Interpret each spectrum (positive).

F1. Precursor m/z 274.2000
very strong [above 60% of base peak]: m/z 158.1177 [C8H16NO2+]
strong [25-60%]: m/z 84.0445 [C4H6NO+]	187.0279	274.2013 [C14H28NO4+ (precursor)]
medium [5-25%]: m/z 81.0701 [C6H9+]	95.0856 [C7H11+]	102.0550 [C4H8NO2+]	205.0381	229.0742	247.0851
Call: Best ion formula, uncertain: C14H28NO4+. RT 206 s.

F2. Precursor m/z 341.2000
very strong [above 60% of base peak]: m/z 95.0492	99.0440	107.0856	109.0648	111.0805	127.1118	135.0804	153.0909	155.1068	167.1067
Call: Low-mass fragments fit 155.1068 C9H15O2+, 107.0856 C8H11+. Tentative formulas, best first: C16H29N4O2S+ (score 0.25, explains 100%). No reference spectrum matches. RT 206 s.

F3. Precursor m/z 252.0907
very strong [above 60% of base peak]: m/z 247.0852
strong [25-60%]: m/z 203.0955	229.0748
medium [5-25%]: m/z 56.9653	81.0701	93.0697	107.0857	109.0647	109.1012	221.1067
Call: Low-mass fragments fit 109.1012 C8H13+, 107.0857 C8H11+, 93.0697 C7H9+, 81.0701 C6H9+. No confident formula. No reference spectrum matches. RT 206 s.

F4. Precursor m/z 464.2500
very strong [above 60% of base peak]: m/z 139.0753 [C8H11O2+]	167.0703 [C9H11O3+]	227.1279 [C12H19O4+]	245.1382 [C12H21O5+]
strong [25-60%]: m/z 125.0961 [C8H13O+]	189.1121 [C9H17O4+]	411.1993 [C21H31O8+]	429.2108 [C21H33O9+]
medium [5-25%]: m/z 89.0598 [C4H9O2+]	241.1068 [C12H17O5+]
Call: Best ion formula, uncertain: C21H38NO10+. RT 206 s.

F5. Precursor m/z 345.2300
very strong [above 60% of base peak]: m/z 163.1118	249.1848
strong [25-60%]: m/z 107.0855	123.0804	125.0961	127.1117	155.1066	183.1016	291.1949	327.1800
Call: Low-mass fragments fit 107.0855 C8H11+. No confident formula. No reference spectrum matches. RT 207 s.

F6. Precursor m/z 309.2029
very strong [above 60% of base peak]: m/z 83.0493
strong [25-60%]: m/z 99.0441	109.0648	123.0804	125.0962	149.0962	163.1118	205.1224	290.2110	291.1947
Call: Low-mass fragments fit 83.0493 C5H7O+. Tentative formulas, best first: C16H30NaO4+ (score 0.12, explains 90%). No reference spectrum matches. RT 208 s.

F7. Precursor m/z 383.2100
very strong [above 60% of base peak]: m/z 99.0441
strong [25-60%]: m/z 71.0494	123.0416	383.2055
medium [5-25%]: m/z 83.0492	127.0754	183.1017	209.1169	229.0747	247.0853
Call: Best ion formula, uncertain: C16H32NO9+. What was isolated is the M+1 isotope of that ion. RT 208 s.

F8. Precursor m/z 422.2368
very strong [above 60% of base peak]: m/z 213.1122 [C11H17O4+]	227.1280 [C12H19O4+]	231.1227 [C11H19O5+]	245.1382 [C12H21O5+]
strong [25-60%]: m/z 83.0857 [C6H11+]	125.0961 [C8H13O+]	175.0966 [C8H15O4+]	189.1120 [C9H17O4+]	217.1072 [C10H17O5+]	387.2011 [C19H31O8+]
Call: Best ion formula, uncertain: C19H36NO9+. RT 209 s.

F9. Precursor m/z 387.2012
very strong [above 60% of base peak]: m/z 83.0857 [C6H11+]	143.0703 [C7H11O3+]
strong [25-60%]: m/z 69.0702 [C5H9+]	97.1012 [C7H13+]	111.0805 [C7H11O+]	125.0961 [C8H13O+]	175.0967 [C8H15O4+]	189.1122 [C9H17O4+]	213.1120 [C11H17O4+]	387.2042 [C19H31O8+ (precursor)]
Call: C19H31O8+; most likely C19H30O8 as [M+H]+. No structure assigned. RT 209 s.

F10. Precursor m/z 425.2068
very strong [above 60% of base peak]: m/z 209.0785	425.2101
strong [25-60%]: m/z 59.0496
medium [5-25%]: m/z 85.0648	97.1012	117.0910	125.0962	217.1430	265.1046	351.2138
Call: Low-mass fragments fit 97.1012 C7H13+, 59.0496 C3H7O+. No confident formula. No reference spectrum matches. RT 209 s.

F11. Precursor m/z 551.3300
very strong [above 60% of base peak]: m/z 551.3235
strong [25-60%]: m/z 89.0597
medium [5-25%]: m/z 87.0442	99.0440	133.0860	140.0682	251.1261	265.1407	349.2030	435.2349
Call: Low-mass fragments fit 89.0597 C4H9O2+, 87.0442 C4H7O2+. Commonly read as 89.0597 (polyethylene glycol unit), though other structures fit. Tentative formulas, best first: C27H48N2NaO8+ (score 0.08, explains 96%). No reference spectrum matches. RT 210 s.

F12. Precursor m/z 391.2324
very strong [above 60% of base peak]: m/z 83.0857 [C6H11+]	149.0235 [C8H5O3+]	175.0966 [C8H15O4+]	217.1436 [C11H21O4+]
strong [25-60%]: m/z 97.1012 [C7H13+]	111.0805 [C7H11O+]	125.0961 [C8H13O+]	231.1227 [C11H19O5+]	245.1381 [C12H21O5+]	373.2236 [C19H33O7+]
Call: Best ion formula, uncertain: C19H35O8+. RT 210 s.

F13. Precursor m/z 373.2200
very strong [above 60% of base peak]: m/z 83.0857 [C6H11+]
strong [25-60%]: m/z 55.0547 [C4H7+]	97.1012 [C7H13+]	111.0805 [C7H11O+]	125.0961 [C8H13O+]	175.0966 [C8H15O4+]	373.2242 [C19H33O7+ (precursor)]
medium [5-25%]: m/z 107.0855 [C8H11+]	129.0909 [C7H13O2+]	189.1120 [C9H17O4+]
Call: Best ion formula, uncertain: C19H33O7+. RT 211 s.

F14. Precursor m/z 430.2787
very strong [above 60% of base peak]: m/z 95.0856 [C7H11+]	99.0441 [C5H7O2+]	107.0855 [C8H11+]	125.0961 [C8H13O+]	167.1069 [C10H15O2+]	209.1172 [C12H17O3+]
strong [25-60%]: m/z 123.0805	127.0754 [C7H11O2+]	155.1065 [C9H15O2+]	377.2314 [C22H33O5+]
Call: C22H40NO7+; most likely C22H36O7 as [M+NH4]+. No structure assigned. RT 212 s.

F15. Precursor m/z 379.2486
very strong [above 60% of base peak]: m/z 125.0961 [C8H13O+]	379.2466 [C22H35O5+ (precursor)]
strong [25-60%]: m/z 95.0856 [C7H11+]	99.0441 [C5H7O2+]	107.0856 [C8H11+]	109.0649 [C7H9O+]	123.0804	149.0965 [C10H13O+]	218.1471
medium [5-25%]: m/z 97.1013 [C7H13+]
Call: C22H35O5+; most likely C22H34O5 as [M+H]+. No structure assigned. RT 212 s.

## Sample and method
Organism: Homo sapiens
MS platform: Q Exactive
Preparation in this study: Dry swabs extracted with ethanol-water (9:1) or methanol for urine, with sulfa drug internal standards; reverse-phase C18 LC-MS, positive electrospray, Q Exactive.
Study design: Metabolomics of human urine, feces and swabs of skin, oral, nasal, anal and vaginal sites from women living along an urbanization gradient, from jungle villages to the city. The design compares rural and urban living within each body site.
Extract: ethanol-water (9:1)
Clinical group: healthy
Method: C18 positive ESI, Q Exactive
Material: anal region
Dataset: Amerindians UrbanizationGradient
Tags: feces, urine, skin, urban
